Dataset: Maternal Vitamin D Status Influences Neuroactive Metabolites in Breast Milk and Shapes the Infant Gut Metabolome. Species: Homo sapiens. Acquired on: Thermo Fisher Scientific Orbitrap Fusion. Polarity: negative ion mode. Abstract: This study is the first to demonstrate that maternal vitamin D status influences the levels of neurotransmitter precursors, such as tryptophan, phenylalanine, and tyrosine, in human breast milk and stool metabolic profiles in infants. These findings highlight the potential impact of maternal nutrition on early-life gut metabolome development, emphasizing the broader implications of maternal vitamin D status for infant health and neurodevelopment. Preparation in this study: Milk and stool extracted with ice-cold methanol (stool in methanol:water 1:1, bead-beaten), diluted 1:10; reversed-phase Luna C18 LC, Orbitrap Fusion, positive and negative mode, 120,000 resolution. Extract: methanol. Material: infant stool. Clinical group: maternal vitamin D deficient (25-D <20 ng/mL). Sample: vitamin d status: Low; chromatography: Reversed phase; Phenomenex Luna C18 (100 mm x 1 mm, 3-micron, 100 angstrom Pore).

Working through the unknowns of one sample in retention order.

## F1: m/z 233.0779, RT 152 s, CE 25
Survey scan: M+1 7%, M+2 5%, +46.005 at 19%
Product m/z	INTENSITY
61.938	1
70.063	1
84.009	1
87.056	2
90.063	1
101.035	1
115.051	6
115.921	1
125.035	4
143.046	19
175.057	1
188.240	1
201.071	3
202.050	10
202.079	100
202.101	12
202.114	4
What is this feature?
Tentative composition C8H13N2O6-. This spectrum alone may not be enough to confirm it. Much of the strong signal is not assigned to this ion.

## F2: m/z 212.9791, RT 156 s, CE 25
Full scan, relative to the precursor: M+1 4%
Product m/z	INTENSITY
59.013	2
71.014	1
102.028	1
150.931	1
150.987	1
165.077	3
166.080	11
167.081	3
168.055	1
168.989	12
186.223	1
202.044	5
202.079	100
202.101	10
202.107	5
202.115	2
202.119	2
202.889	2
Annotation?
The ion is C4F7O2-. Much of the strong signal is not assigned to this ion.

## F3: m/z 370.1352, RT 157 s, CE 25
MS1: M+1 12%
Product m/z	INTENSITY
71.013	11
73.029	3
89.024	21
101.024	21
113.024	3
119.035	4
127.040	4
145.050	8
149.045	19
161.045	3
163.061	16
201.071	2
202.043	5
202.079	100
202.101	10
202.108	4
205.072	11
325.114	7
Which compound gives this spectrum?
No confident formula. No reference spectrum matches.

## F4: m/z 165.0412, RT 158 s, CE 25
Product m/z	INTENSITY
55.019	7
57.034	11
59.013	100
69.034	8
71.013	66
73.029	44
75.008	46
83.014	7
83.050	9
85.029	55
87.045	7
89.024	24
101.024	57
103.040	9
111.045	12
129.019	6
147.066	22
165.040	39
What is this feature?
Tentative composition C5H9O6-. (p = 0.76) The spectrum may be mixed.
Peaks: 55.019 C3H3O- (loss of C2H6O5); 57.034 C3H5O- (loss of C2H4O5); 59.013 C2H3O2- (loss of C3H6O4); 69.034 C4H5O- (loss of CH4O5); 71.013 C3H3O2- (loss of C2H6O4); 73.029 C3H5O2- (loss of C2H4O4); 75.008 C2H3O3- (loss of C3H6O3); 83.014 C4H3O2- (loss of CH6O4); 85.029 C4H5O2- (loss of CH4O4); 87.045 C4H7O2- (loss of CH2O4); 89.024 C3H5O3- (loss of C2H4O3); 101.024 C4H5O3- (loss of CH2O2 + H2O); 103.040 C4H7O3- (loss of CH2O3); 129.019 C5H5O4- (loss of 2 H2O); 165.040 C5H9O6- precursor

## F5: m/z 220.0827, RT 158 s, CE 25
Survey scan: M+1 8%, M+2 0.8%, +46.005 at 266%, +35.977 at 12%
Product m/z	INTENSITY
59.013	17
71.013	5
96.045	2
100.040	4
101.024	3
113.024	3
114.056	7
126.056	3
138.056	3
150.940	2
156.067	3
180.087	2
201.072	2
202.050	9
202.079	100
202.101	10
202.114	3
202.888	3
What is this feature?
The ion is C8H14NO6-. Much of the strong signal is not assigned to this ion.

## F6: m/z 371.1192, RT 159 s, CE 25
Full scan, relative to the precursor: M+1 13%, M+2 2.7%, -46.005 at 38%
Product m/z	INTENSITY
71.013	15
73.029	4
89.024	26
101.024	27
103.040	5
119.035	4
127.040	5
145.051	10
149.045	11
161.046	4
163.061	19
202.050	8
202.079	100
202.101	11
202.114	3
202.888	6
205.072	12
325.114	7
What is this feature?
The ion is C13H23O12-.

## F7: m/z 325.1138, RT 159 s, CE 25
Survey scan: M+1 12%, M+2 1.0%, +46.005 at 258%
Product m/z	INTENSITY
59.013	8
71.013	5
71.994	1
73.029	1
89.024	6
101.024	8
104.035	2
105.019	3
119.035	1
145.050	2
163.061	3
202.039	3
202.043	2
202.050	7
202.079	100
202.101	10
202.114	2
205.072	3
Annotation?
The ion is C12H21O10-. Another ion of the same compound would help confirm this. Much of the strong signal is not assigned to this ion.

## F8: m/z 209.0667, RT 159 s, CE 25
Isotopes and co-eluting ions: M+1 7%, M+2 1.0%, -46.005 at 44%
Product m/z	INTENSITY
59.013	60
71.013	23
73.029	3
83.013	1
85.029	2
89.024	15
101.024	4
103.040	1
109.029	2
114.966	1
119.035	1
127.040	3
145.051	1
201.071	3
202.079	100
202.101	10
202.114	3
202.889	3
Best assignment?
The ion is C7H13O7-. Much of the strong signal is not assigned to this ion.

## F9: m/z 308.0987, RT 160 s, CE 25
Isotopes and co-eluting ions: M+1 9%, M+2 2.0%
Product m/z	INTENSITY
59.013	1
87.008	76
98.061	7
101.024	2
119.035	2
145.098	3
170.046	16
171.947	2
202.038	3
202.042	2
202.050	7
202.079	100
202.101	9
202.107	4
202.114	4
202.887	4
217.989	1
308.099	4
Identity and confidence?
The ion is C11H18NO9-. Much of the strong signal is not assigned to this ion.

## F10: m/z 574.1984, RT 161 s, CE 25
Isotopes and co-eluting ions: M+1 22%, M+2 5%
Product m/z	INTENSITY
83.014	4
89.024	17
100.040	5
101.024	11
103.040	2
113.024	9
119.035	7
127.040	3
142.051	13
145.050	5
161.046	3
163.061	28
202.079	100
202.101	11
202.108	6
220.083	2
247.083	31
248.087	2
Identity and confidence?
C21H36NO17-; most likely C20H35NO15 as [M+HCOO]-. No structure assigned. (p = 0.80).
Peaks: 83.014 C4H3O2-; 89.024 C3H5O3-; 100.040 C4H6NO2-; 101.024 C4H5O3-; 113.024 C5H5O3-; 119.035 C4H7O4-; 142.051 C6H8NO3-; 145.050 C6H9O4-; 163.061 C6H11O5-; 247.083 C10H15O7-
Chance of each structure for C20H35NO15 [M+HCOO]-: globo-H, CC(=O)NC1C(O)OC(CO)C(O)C1OC1OC(CO)C(O)C(O)C1OC1OC(C)C(O)C(O)C1O (0.16); none of these (0.84)

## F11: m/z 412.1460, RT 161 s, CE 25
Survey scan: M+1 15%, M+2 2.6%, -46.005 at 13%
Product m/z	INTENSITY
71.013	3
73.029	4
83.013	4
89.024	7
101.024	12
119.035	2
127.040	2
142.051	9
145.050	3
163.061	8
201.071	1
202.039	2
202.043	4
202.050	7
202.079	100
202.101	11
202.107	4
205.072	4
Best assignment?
No confident formula. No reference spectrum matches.

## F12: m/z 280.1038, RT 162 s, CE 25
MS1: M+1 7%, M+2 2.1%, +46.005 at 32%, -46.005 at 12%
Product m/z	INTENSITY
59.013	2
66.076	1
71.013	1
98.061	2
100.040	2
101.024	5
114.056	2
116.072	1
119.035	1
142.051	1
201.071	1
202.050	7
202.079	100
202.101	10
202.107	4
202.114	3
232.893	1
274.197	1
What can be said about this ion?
The ion is C10H18NO8-. Another ion of the same compound would help confirm this. Much of the strong signal is not assigned to this ion.

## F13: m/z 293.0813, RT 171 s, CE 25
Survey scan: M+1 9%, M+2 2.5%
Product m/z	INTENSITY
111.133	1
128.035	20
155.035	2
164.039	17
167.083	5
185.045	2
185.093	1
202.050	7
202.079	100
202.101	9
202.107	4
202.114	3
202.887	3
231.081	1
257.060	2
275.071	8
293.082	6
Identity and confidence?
Neutral losses: C5H7NO3 to 164.039. Tentative formulas, best first: C18H13O4- 0.42. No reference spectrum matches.

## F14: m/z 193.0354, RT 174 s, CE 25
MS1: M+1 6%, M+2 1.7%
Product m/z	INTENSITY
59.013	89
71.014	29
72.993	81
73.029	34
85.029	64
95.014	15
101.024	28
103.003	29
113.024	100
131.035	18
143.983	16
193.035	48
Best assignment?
[M-H]- of C6H10O7; a weak lead is 2,3,4,5-tetrahydroxy-6-oxohexanoic acid, O=CC(O)C(O)C(O)C(O)C(=O)O or something close to it. Likely class: Organooxygen compounds. (p = 0.63).
Peaks: 59.013 C2H3O2- (loss of C4H6O5); 71.014 C3H3O2- (loss of C3H6O5); 72.993 C2HO3- (loss of C4H8O4); 73.029 C3H5O2- (loss of C3H4O5); 85.029 C4H5O2- (loss of C2H4O5); 95.014 C5H3O2- (loss of CH6O5); 101.024 C4H5O3- (loss of C2H4O4); 103.003 C3H3O4- (loss of C3H6O3); 113.024 C5H5O3- (loss of CH4O4); 131.035 C5H7O4- (loss of CH2O3); 193.035 C6H9O7- precursor
Chance of each structure for C6H10O7 [M-H]-: 2,3,4,5-tetrahydroxy-6-oxohexanoic acid, O=CC(O)C(O)C(O)C(O)C(=O)O (0.63); Glucuronic acid, O=C(O)C1OC(O)C(O)C(O)C1O (0.15); 2,3,4-trihydroxy-3-(hydroxymethyl)-5-oxopentanoic acid, O=CC(O)C(O)(CO)C(O)C(=O)O (0.04); none of these (0.18)

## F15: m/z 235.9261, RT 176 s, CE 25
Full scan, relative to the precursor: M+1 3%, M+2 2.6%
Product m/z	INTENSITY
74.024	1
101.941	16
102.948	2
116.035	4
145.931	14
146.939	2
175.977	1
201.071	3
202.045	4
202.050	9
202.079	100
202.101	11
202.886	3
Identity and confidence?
Likely inorganic or metal-containing ion. (p = 0.80)

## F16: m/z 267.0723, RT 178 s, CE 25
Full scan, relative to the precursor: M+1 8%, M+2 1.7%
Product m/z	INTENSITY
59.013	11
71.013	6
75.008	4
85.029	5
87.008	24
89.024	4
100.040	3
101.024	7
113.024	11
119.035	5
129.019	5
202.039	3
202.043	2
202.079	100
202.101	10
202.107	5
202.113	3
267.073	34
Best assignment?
Tentative composition C9H15O9-. Much of the strong signal is not assigned to this ion.

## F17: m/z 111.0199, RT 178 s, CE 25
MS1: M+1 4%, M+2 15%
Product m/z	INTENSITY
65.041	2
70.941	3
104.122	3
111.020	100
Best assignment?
Tentative composition C4H3N2O2-.

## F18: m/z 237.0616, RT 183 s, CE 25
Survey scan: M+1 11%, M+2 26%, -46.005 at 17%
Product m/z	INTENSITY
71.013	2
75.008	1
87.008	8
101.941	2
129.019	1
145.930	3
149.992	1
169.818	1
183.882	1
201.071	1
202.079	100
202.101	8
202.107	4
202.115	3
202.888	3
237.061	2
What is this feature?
Tentative composition C8H13O8-. Another ion of the same compound would help confirm this. Much of the strong signal is not assigned to this ion.

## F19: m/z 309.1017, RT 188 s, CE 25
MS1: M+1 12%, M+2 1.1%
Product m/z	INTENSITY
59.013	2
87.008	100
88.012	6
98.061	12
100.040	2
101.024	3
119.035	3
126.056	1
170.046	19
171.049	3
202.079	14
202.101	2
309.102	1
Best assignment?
[M-H]- of C11H19NO9, probably N-acetylneuraminate, CC(=O)NC1C(O)CC(O)(C(=O)O)OC1C(O)C(O)CO. Likely class: Organooxygen compounds. The selected precursor is its M+1 isotope peak. (p = 0.75)

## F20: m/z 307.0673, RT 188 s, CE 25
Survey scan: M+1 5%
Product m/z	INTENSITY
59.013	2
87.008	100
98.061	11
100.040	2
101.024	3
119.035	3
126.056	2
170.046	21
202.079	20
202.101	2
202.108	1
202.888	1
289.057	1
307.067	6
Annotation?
No confident formula. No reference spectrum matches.

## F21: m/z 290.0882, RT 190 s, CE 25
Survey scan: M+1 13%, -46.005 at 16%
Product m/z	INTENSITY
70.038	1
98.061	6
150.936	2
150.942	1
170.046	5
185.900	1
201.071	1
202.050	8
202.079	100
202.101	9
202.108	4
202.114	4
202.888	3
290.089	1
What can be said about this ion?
The ion is C11H16NO8-. Another ion of the same compound would help confirm this. Much of the strong signal is not assigned to this ion.

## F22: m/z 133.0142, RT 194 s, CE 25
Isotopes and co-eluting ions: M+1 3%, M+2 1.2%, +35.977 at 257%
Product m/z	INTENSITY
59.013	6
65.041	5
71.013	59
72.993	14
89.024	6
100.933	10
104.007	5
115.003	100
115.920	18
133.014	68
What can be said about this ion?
The ion is C4H5O5-. A better scan would help confirm this. (p = 0.98).
Peaks: 59.013 C2H3O2- (loss of C2H2O3); 71.013 C3H3O2- (loss of CH2O3); 72.993 C2HO3- (loss of C2H4O2); 89.024 C3H5O3- (loss of CO2); 115.003 C4H3O4- (loss of H2O); 133.014 C4H5O5- precursor

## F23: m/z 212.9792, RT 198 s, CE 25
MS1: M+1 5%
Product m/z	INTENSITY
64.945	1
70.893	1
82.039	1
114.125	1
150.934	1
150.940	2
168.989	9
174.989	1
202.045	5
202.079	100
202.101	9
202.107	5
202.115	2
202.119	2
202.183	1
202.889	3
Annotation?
The ion is C4F7O2-. Much of the strong signal is not assigned to this ion.

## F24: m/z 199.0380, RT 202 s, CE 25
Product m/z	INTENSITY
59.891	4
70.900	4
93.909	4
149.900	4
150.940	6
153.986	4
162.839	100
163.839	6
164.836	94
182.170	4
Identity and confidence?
Likely inorganic or metal-containing ion. (p = 0.80) The spectrum may be mixed.

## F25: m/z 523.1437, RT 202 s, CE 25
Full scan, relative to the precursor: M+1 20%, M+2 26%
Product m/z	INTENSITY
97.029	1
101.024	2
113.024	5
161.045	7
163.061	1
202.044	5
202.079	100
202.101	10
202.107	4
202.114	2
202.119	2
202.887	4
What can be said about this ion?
No confident formula. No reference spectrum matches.
